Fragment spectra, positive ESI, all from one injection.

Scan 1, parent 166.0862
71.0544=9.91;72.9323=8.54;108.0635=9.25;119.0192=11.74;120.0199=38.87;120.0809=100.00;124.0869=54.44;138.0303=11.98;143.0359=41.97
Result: Tentatively Phenylalanine, NC(Cc1ccccc1)C(=O)O (C9H11NO2, [M+H]+). The spectrum may be mixed. RT 119 s. Collision energy 40.
Structure candidates for C9H11NO2 [M+H]+, most likely first: 0.51 Phenylalanine, NC(Cc1ccccc1)C(=O)O | 0.04 phenyl-Alanine, CC(Nc1ccccc1)C(=O)O | 0.45 other
Assigned peaks: m/z 120.0199 C7H4O2+• | m/z 120.0809 C8H10N+ (CH2O2 lost)

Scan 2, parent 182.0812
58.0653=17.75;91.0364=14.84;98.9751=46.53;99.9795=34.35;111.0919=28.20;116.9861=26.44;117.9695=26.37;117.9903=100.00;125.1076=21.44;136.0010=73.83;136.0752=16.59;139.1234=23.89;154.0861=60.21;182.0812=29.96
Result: Best ion formula, uncertain: C9H12NO3+. The call may need more than this one scan. Some main peaks are unassigned, so the spectrum may be mixed. The spectrum may be mixed. RT 119 s. Collision energy 40.

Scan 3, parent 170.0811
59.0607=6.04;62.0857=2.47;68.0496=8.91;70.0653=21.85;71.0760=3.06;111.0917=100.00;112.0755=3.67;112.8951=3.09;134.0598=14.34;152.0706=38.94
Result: Ion formula C8H12NO3+; adduct and structure open. Some main peaks are unassigned, so the spectrum may be mixed. The spectrum may be mixed. RT 121 s. Collision energy 40.

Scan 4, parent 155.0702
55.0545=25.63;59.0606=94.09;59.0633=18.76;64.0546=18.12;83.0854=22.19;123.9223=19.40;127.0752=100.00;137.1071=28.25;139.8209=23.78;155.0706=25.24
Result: Best ion formula, uncertain: C8H11O3+. The spectrum may be mixed. RT 124 s. Collision energy 40.

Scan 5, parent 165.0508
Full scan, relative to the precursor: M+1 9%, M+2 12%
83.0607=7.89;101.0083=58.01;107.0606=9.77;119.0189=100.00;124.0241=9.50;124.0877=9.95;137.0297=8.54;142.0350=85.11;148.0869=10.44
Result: Likely magnesium adduct ion: MgC6H9N2O2+. RT 124 s. Collision energy 40.

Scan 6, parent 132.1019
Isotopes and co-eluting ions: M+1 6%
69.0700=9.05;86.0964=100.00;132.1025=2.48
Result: C6H14NO2+; most likely C6H13NO2 as [M+H]+. No structure assigned. Class: Carboxylic acids and derivatives. RT 126 s. Collision energy 40.
Structure candidates for C6H13NO2 [M+H]+, most likely first: 0.14 Leucine, CC(C)CC(N)C(=O)O | 0.10 Isoleucine, CCC(C)C(N)C(=O)O | 0.04 Norleucine, CCCCC(N)C(=O)O | 0.72 other
Assigned peaks: m/z 69.0700 C5H9+ (CH5NO2 lost) | m/z 86.0964 C5H12N+ (CH2O2 lost) | m/z 132.1025 precursor

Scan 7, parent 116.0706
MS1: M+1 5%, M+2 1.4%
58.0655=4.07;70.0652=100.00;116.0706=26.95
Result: [M+H]+ of C5H9NO2; probably Proline, O=C(O)C1CCCN1 or a near isomer. Class: Carboxylic acids and derivatives. RT 128 s. Collision energy 40.
Structure candidates for C5H9NO2 [M+H]+, most likely first: 0.49 Proline, O=C(O)C1CCCN1 | 0.51 other
Assigned peaks: m/z 58.0655 C3H8N+ (C2H2O2 lost) | m/z 70.0652 C4H8N+ (CH2O2 lost) | m/z 116.0706 precursor

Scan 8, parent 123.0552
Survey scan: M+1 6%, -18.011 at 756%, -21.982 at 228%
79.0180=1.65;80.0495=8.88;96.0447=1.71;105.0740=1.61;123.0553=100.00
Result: Tentatively Nicotinamide, NC(=O)c1cccnc1 or a related isomer (C6H6N2O, [M+H]+). Class: Pyridines and derivatives. RT 128 s. Collision energy 40.
Structure candidates for C6H6N2O [M+H]+, most likely first: 0.45 Nicotinamide, NC(=O)c1cccnc1 | 0.03 Isonicotinamide, NC(=O)c1ccncc1 | 0.52 other
Assigned peaks: m/z 79.0180 C5H3O+ (CH4N2 lost) | m/z 80.0495 C5H6N+ (HNCO lost) | m/z 96.0447 C5H6NO+ (HCN lost) | m/z 123.0553 precursor

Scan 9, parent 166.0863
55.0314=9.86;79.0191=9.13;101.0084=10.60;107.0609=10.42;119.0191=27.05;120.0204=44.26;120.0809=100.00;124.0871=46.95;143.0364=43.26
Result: Tentatively Phenylalanine, NC(Cc1ccccc1)C(=O)O (C9H11NO2, [M+H]+). The spectrum may be mixed. RT 131 s. Collision energy 40.
Structure candidates for C9H11NO2 [M+H]+, most likely first: 0.50 Phenylalanine, NC(Cc1ccccc1)C(=O)O | 0.04 phenyl-Alanine, CC(Nc1ccccc1)C(=O)O | 0.46 other
Assigned peaks: m/z 120.0204 C7H4O2+• | m/z 120.0809 C8H10N+ (CH2O2 lost)

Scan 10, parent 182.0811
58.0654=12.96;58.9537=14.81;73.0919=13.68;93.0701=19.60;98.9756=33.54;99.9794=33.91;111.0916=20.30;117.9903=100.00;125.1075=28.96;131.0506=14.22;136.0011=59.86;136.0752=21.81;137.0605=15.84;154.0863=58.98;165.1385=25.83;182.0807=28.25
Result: Losses from the precursor: CO to 154.0863. Fragments with one fitting formula: 137.0605 C8H9O2+, 93.0701 C7H9+, 58.0654 C3H8N+. No confident formula. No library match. The spectrum may be mixed. RT 131 s. Collision energy 40.

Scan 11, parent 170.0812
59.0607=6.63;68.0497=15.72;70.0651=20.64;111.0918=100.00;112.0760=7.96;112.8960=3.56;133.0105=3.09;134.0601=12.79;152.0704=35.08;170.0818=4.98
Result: C8H12NO3+; most likely C8H11NO3 as [M+H]+. No structure assigned. Some main peaks are unassigned, so the spectrum may be mixed. The spectrum may be mixed. RT 133 s. Collision energy 40.

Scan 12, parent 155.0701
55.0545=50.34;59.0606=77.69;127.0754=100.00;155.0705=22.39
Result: Best ion formula, uncertain: C8H11O3+. The spectrum may be mixed. RT 136 s. Collision energy 40.
Assigned peaks: m/z 55.0545 C4H7+ (C4H4O3 lost) | m/z 127.0754 C7H11O2+ (CO lost) | m/z 155.0705 precursor

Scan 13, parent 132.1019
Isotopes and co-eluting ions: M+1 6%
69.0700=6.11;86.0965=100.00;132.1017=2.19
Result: Tentatively Isoleucine, CCC(C)C(N)C(=O)O or a related isomer (C6H13NO2, [M+H]+). Class: Carboxylic acids and derivatives. RT 138 s. Collision energy 40.
Structure candidates for C6H13NO2 [M+H]+, most likely first: 0.32 Isoleucine, CCC(C)C(N)C(=O)O | 0.09 Leucine, CC(C)CC(N)C(=O)O | 0.03 Norleucine, CCCCC(N)C(=O)O | 0.56 other
Assigned peaks: m/z 69.0700 C5H9+ (CH5NO2 lost) | m/z 86.0965 C5H12N+ (CH2O2 lost) | m/z 132.1017 precursor

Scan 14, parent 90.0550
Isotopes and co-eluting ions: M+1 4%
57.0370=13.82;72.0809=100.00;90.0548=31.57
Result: Ion formula C3H8NO2+; adduct and structure open. A better scan would help confirm this. Some main peaks are unassigned, so the spectrum may be mixed. RT 138 s. Collision energy 40.

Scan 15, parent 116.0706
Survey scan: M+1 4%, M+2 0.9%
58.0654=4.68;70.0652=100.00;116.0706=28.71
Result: C5H10NO2+; most likely C5H9NO2 as [M+H]+. No structure assigned. Class: Carboxylic acids and derivatives. RT 140 s. Collision energy 40.
Structure candidates for C5H9NO2 [M+H]+, most likely first: 0.36 Proline, O=C(O)C1CCCN1 | 0.64 other
Assigned peaks: m/z 58.0654 C3H8N+ (C2H2O2 lost) | m/z 70.0652 C4H8N+ (CH2O2 lost) | m/z 116.0706 precursor

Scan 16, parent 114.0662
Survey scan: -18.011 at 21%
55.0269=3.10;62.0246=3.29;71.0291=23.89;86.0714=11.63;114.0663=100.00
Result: Best ion formula, uncertain: C4H8N3O+. RT 141 s. Collision energy 40.

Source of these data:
Organism: Mus musculus
Instrument: Thermo Q Exactive Plus Orbitrap
Study design: Bone marrow-derived macrophages from wild-type and ApoE-knockout mice were profiled by HILIC LC-MS metabolomics to test how ApoE affects mitochondrial and central carbon metabolism. Wild-type cells were also stimulated with IL-4.
Sample metadata: material: bone marrow-derived macrophages; treatment: untreated; genotype: wild type; chromatography: HILIC; XBridge Amide (100 x 4.6mm, 3.5um)
Study: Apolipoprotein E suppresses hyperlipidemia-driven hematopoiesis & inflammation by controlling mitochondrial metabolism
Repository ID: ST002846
